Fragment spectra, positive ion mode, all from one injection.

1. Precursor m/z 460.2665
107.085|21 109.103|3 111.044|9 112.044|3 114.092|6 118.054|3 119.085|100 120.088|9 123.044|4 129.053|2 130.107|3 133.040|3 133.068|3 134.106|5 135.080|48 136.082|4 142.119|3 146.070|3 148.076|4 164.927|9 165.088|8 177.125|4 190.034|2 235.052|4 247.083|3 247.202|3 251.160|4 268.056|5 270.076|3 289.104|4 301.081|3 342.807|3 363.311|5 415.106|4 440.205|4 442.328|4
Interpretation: Low-mass fragments fit 135.080 C9H11O+, 119.085 C9H11+, 111.044 C6H7O2+, 107.085 C8H11+. Formula: undetermined. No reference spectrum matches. RT = 12.9 min Collision energy 34.

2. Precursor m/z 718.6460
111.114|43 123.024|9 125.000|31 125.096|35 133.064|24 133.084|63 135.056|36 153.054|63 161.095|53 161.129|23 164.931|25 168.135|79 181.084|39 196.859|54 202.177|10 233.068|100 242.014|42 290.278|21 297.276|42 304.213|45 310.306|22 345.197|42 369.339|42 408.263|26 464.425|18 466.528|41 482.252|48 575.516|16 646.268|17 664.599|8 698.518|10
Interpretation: Low-mass fragments fit 153.054 C8H9O3+, 125.096 C8H13O+. Formula: undetermined. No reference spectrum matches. RT = 12.7 min Collision energy 55.

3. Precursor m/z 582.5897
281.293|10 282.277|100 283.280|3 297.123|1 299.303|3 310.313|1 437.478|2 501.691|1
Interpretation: Tentative composition C36H76N3O2+. (p = 0.51). RT = 12.9 min Collision energy 44.
Ranked candidates for C36H72N2O2 [M+NH4]+: N-[2-(hexadecanoylamino)ethyl]octadecanamide, CCCCCCCCCCCCCCCCCC(=O)NCCNC(=O)CCCCCCCCCCCCCCC, p=43%; not listed, p=57%
Peaks: 282.277 C18H36NO+; 281.293 C18H37N2+

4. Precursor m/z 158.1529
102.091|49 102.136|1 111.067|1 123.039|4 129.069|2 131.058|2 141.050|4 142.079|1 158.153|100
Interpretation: Ion C9H20NO+, likely [M+H]+ of C9H19NO; structure open. (p = 0.83). RT = 12.8 min Collision energy 10.
Peaks: 158.153 C9H20NO+ precursor; 102.091 C5H12NO+ (loss of C4H8)

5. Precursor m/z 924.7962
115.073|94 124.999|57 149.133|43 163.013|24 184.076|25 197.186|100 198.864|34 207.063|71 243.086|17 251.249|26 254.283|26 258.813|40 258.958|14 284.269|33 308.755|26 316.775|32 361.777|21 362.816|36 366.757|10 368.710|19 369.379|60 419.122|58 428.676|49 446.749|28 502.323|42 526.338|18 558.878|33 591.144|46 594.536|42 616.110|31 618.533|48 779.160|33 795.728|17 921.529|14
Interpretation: Tentative composition C59H106NO6+. Much of the strong signal is not assigned to this ion. RT = 12.8 min Collision energy 72.

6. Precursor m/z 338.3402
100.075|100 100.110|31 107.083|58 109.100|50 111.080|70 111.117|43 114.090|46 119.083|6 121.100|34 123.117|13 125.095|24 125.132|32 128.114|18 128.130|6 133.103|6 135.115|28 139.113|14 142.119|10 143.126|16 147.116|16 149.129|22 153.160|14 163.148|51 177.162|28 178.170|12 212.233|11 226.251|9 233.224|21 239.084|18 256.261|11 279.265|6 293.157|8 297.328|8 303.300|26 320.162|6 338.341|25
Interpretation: Ion C22H44NO+, likely [M+H]+ of C22H43NO; structure open. Class: Fatty Acyls. (p = 0.93). RT = 12.7 min Collision energy 24.6.
Peaks: 338.341 C22H44NO+ precursor; 226.251 C15H32N+; 177.162 C13H21+; 163.148 C12H19+; 147.116 C11H15+; 135.115 C10H15+; 125.132 C9H17+; 125.095 C8H13O+; 121.100 C9H13+; 114.090 C6H12NO+; 111.117 C8H15+; 111.080 C7H11O+; 109.100 C8H13+; 100.075 C5H10NO+

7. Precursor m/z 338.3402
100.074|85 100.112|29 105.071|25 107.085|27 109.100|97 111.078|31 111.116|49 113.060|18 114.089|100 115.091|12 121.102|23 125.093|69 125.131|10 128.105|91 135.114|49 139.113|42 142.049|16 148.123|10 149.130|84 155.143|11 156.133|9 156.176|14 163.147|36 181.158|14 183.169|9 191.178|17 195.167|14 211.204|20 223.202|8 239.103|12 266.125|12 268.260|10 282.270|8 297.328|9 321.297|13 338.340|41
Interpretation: Ion formula C22H44NO+; adduct and structure open. A better scan would help confirm this. RT = 12.9 min Collision energy 24.6.

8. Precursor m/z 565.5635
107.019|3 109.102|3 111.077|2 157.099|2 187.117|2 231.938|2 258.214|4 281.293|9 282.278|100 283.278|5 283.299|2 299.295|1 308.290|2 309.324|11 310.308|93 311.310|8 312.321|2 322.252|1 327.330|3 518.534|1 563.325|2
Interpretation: [M+H]+ of C36H72N2O2; probably N-[2-(hexadecanoylamino)ethyl]octadecanamide, CCCCCCCCCCCCCCCCCC(=O)NCCNC(=O)CCCCCCCCCCCCCCC or a near isomer. (p = 0.72). RT = 12.8 min Collision energy 43.
Ranked candidates for C36H72N2O2 [M+H]+: N-[2-(hexadecanoylamino)ethyl]octadecanamide, CCCCCCCCCCCCCCCCCC(=O)NCCNC(=O)CCCCCCCCCCCCCCC, p=72%; not listed, p=28%
Peaks: 310.308 C20H40NO+; 309.324 C20H41N2+; 282.278 C18H36NO+; 281.293 C18H37N2+

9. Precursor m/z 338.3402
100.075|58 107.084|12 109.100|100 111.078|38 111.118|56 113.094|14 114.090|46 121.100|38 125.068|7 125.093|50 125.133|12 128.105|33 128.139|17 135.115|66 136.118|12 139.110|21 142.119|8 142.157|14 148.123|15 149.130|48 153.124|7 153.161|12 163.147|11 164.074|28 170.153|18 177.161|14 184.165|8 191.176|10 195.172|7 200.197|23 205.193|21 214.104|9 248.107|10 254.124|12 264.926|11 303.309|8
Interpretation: Tentative composition C22H44NO+. The call may need more than this one scan. Much of the strong signal is not assigned to this ion. RT = 13.0 min Collision energy 24.6.

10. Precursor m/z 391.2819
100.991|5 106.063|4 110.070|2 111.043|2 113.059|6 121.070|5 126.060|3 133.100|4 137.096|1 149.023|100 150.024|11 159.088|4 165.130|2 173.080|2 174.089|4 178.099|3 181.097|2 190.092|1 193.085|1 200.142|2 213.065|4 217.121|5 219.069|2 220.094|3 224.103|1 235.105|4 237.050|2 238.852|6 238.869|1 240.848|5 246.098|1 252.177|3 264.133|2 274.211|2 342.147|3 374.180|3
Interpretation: Tentative composition C24H39O4+. Class: Benzene and substituted derivatives. (p = 0.87). RT = 12.7 min Collision energy 29.
Ranked candidates for C24H38O4 [M+H]+: Diisooctyl phthalate, CC(C)CCCCCOC(=O)c1ccccc1C(=O)OCCCCCC(C)C, p=4%; Dioctyl Phthalate, CCCCCCCCOC(=O)c1ccccc1C(=O)OCCCCCCCC, p=4%; Di-n-2-propylpentylphthalate, CCCC(CCC)COC(=O)c1ccccc1C(=O)OCC(CCC)CCC, p=3%; not listed, p=89%
Peaks: 217.121 C14H17O2+; 149.023 C8H5O3+; 133.100 C10H13+; 113.059 C6H9O2+

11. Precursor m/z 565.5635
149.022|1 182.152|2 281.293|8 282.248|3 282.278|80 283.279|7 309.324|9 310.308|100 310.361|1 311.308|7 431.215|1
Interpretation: [M+H]+ of C36H72N2O2; probably N-[2-(hexadecanoylamino)ethyl]octadecanamide, CCCCCCCCCCCCCCCCCC(=O)NCCNC(=O)CCCCCCCCCCCCCCC or a near isomer. Class: Fatty Acyls. (p = 0.72). RT = 13.0 min Collision energy 43.
Ranked candidates for C36H72N2O2 [M+H]+: N-[2-(hexadecanoylamino)ethyl]octadecanamide, CCCCCCCCCCCCCCCCCC(=O)NCCNC(=O)CCCCCCCCCCCCCCC, p=72%; not listed, p=28%
Peaks: 310.308 C20H40NO+; 309.324 C20H41N2+; 282.278 C18H36NO+; 281.293 C18H37N2+

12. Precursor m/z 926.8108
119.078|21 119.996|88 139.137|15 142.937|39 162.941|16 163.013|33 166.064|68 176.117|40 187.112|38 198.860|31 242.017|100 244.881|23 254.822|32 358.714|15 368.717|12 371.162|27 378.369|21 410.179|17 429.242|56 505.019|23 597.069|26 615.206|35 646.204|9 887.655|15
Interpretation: Tentative composition C59H108NO6+. Much of the strong signal is not assigned to this ion. RT = 12.9 min Collision energy 72.

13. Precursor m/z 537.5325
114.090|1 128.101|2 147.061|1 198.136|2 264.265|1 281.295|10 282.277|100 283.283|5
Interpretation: [M+H]+ of C34H68N2O2; a weak lead is N-[2-(hexadecanoylamino)ethyl]hexadecanamide, CCCCCCCCCCCCCCCC(=O)NCCNC(=O)CCCCCCCCCCCCCCC or something close to it. (p = 0.50). RT = 13.0 min Collision energy 41.
Ranked candidates for C34H68N2O2 [M+H]+: N-[2-(hexadecanoylamino)ethyl]hexadecanamide, CCCCCCCCCCCCCCCC(=O)NCCNC(=O)CCCCCCCCCCCCCCC, p=39%; not listed, p=61%
Peaks: 282.277 C18H36NO+

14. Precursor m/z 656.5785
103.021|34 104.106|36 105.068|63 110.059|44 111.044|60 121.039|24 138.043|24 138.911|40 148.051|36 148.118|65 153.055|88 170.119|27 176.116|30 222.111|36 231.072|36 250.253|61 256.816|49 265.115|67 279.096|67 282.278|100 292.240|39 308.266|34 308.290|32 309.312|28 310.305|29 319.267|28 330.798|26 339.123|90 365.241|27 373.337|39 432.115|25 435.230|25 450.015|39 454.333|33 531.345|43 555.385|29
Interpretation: Low-mass fragments fit 111.044 C6H7O2+, 110.059 C6H8NO+, 104.106 C5H14NO+. Often a marker: 104.106 (choline); isomers are possible. Formula: undetermined. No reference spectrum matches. RT = 12.8 min Collision energy 50.

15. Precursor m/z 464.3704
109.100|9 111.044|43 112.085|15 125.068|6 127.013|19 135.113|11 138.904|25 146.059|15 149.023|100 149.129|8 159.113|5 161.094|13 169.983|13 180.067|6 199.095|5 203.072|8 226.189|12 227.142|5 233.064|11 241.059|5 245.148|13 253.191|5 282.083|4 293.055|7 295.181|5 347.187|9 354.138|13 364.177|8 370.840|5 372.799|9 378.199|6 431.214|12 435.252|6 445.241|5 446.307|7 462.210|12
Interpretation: Tentative composition C28H50NO4+. Much of the strong signal is not assigned to this ion. RT = 12.8 min Collision energy 35.

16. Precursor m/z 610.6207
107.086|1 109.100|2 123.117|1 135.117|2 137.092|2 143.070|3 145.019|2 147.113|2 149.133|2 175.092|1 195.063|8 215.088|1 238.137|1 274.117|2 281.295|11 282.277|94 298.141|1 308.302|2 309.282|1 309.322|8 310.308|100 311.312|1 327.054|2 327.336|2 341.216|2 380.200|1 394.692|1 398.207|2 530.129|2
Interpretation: Formula candidates: C38H80N3O2+ (45% of fragment height). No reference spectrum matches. RT = 12.8 min Collision energy 46.

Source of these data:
Organism or sample type: Homo sapiens
Instrument: Agilent 6550 QTOF
Sample metadata: material: follicular fluid; method: RPLC positive mode; clinical group: unexplained infertility; sample source: Follicular fluid; fertility status: UI
Data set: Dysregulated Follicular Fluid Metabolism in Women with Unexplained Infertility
